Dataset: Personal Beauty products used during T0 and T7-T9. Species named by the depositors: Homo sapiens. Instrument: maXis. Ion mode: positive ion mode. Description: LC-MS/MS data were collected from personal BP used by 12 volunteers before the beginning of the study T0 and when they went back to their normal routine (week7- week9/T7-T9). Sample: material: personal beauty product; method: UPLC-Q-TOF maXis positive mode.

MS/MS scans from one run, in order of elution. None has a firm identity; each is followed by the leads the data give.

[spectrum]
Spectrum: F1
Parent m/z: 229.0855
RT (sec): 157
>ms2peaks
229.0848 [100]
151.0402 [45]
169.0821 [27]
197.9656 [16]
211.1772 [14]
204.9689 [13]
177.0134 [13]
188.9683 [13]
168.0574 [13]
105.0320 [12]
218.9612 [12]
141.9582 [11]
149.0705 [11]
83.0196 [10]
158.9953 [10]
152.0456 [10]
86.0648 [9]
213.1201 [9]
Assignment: Best ion formula, uncertain: C14H13O3+.

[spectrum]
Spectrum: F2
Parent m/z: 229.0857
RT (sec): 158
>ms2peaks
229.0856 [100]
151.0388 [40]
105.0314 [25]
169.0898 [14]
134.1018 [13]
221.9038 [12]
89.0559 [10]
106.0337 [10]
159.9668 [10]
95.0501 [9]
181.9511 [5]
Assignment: Likely formula C14H12O3 ([M+H]+, ion C14H13O3+).

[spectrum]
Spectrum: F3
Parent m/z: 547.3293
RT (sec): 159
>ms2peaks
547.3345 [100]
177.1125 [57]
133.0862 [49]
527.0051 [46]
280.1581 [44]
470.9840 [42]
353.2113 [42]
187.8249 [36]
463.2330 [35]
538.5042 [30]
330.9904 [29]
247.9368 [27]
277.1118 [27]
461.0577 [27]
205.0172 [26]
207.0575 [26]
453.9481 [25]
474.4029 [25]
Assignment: Best ion formula, uncertain: C24H51O13+. A better scan would help confirm this. Much of the strong signal is not assigned to this ion.
